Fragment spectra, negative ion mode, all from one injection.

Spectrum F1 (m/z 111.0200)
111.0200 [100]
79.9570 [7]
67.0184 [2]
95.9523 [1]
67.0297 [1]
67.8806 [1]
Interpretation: Likely inorganic or metal-containing ion. (p = 0.80). Retention time: 9.0 min.

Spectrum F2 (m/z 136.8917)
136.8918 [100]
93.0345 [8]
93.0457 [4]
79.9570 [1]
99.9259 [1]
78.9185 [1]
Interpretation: Likely inorganic or metal-containing ion. A better scan would help confirm this. (p = 0.78). Retention time: 9.1 min.

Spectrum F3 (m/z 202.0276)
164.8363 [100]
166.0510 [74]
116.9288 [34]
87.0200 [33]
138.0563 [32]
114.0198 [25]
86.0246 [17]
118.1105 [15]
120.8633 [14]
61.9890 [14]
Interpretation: Ion formula C8H9ClNO3-; adduct and structure open. A better scan would help confirm this. Some main peaks are unassigned, so the spectrum may be mixed. Retention time: 9.1 min.

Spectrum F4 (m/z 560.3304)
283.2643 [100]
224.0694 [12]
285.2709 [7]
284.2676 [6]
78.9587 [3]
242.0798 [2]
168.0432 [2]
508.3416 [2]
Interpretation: Tentative composition C26H54ClNO7P-. What was isolated is the M+2 isotope of that ion. (p = 0.63). Retention time: 11.3 min.

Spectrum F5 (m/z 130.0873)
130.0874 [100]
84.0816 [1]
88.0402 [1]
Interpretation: Ion formula C6H12NO2-; adduct and structure open. A better scan would help confirm this. (p = 0.98). Retention time: 14.4 min.
Peak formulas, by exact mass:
- m/z 130.0874 C6H12NO2- (precursor)
- m/z 88.0402 C3H6NO2- loss of C3H6
- m/z 84.0816 C5H10N- loss of CH2O2

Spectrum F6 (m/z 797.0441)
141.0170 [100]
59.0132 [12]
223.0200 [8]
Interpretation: Reads as salt cluster ion (C20H30O20Na9-). (p = 0.82). Retention time: 15.9 min.

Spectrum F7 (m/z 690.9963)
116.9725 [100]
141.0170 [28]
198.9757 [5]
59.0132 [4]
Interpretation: Likely inorganic or metal-containing ion. (p = 0.80). Retention time: 16.5 min.

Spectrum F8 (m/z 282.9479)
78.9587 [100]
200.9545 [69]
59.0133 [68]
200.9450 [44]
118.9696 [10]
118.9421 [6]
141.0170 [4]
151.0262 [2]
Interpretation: Likely inorganic or metal-containing ion. (p = 0.65). Retention time: 18.4 min.

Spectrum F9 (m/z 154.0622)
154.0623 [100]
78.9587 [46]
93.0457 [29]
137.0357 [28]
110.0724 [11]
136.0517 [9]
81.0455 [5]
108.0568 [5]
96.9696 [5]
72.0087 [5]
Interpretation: Ion formula C6H8N3O2-; adduct and structure open. (p = 1.00). Retention time: 20.1 min.
Peak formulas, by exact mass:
- m/z 154.0623 C6H8N3O2- (precursor)
- m/z 137.0357 C6H5N2O2- loss of NH3
- m/z 136.0517 C6H6N3O- loss of H2O
- m/z 110.0724 C5H8N3- loss of CO2
- m/z 108.0568 C5H6N3- loss of CH2O2
- m/z 93.0457 C5H5N2- loss of CH3NO2
- m/z 81.0455 C4H5N2- loss of C2H3NO2
- m/z 72.0087 C2H2NO2- loss of C4H6N2

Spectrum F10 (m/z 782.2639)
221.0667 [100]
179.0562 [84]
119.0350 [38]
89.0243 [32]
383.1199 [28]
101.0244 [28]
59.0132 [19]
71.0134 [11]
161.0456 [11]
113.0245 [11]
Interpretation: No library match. No confident formula. By mass alone: 119.0350 C4H7O4-, 113.0245 C5H5O3-, 101.0244 C4H5O3-, 89.0243 C3H5O3-, 71.0134 C3H3O2-, 59.0132 C2H3O2-. Often a marker: 89.0243 (lactate); isomers are possible. Retention time: 20.2 min.

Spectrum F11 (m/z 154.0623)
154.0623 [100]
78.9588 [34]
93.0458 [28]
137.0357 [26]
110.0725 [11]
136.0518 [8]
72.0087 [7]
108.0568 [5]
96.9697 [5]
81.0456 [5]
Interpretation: Ion formula C6H8N3O2-; adduct and structure open. (p = 1.00). Retention time: 20.6 min.
Peak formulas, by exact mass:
- m/z 154.0623 C6H8N3O2- (precursor)
- m/z 137.0357 C6H5N2O2- loss of NH3
- m/z 136.0518 C6H6N3O- loss of H2O
- m/z 110.0725 C5H8N3- loss of CO2
- m/z 108.0568 C5H6N3- loss of CH2O2
- m/z 93.0458 C5H5N2- loss of CH3NO2
- m/z 81.0456 C4H5N2- loss of C2H3NO2
- m/z 72.0087 C2H2NO2- loss of C4H6N2

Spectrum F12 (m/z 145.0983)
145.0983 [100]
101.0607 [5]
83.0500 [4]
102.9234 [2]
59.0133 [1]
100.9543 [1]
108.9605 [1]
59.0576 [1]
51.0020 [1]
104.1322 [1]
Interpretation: Ion formula C6H13N2O2-; adduct and structure open. A better scan would help confirm this. (p = 0.98). Retention time: 23.6 min.
Peak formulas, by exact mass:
- m/z 145.0983 C6H13N2O2- (precursor)
- m/z 101.0607 C5H9O2- loss of CH4N2
- m/z 83.0500 C5H7O- loss of CH6N2O
- m/z 59.0133 C2H3O2- loss of C4H10N2

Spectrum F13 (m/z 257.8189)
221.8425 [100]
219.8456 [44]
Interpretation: Likely inorganic or metal-containing ion. (p = 0.80). Retention time: 25.7 min.

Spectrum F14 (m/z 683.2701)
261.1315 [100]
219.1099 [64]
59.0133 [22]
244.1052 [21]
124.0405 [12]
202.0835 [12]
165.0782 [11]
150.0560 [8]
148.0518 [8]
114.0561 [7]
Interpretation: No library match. No confident formula. By mass alone: 124.0405 C6H6NO2-, 114.0561 C5H8NO2-, 59.0133 C2H3O2-. Retention time: 26.3 min.

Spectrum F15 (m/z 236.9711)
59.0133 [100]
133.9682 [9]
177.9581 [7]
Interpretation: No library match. Tentative formulas, best first: C6H5O8S- (94% of fragment height). If right, neutral C6H6O8S, [M-H]-. By mass alone: 59.0133 C2H3O2-. Retention time: 27.2 min.

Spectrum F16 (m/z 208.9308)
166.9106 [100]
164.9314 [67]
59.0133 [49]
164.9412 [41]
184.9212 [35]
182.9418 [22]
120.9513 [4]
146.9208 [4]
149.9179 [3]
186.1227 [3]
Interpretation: Likely inorganic or metal-containing ion. (p = 0.80). Retention time: 28.1 min.

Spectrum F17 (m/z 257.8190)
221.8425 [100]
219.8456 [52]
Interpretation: Likely inorganic or metal-containing ion. (p = 0.65). Retention time: 31.6 min.

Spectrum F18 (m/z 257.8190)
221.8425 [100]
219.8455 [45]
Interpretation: Likely inorganic or metal-containing ion. (p = 0.65). Retention time: 32.5 min.

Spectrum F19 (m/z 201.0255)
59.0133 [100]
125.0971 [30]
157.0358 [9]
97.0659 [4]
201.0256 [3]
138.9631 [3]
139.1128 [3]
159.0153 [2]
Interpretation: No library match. No confident formula. Retention time: 41.4 min.

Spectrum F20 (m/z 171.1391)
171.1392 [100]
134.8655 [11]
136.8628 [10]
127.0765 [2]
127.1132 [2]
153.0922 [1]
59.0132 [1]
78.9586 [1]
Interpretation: Likely inorganic or metal-containing ion. (p = 0.80). Retention time: 42.0 min.

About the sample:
Sample origin: Mus musculus
Acquired on: Thermo Exactive Plus Orbitrap
Preparation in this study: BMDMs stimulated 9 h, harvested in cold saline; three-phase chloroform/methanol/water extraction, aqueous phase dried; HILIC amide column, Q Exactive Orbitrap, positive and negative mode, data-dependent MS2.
Time: 9 h
Genotype: wild type
Treatment: cystine starvation plus LPS
Method: HILIC, negative mode
Material: bone marrow-derived macrophages
Study: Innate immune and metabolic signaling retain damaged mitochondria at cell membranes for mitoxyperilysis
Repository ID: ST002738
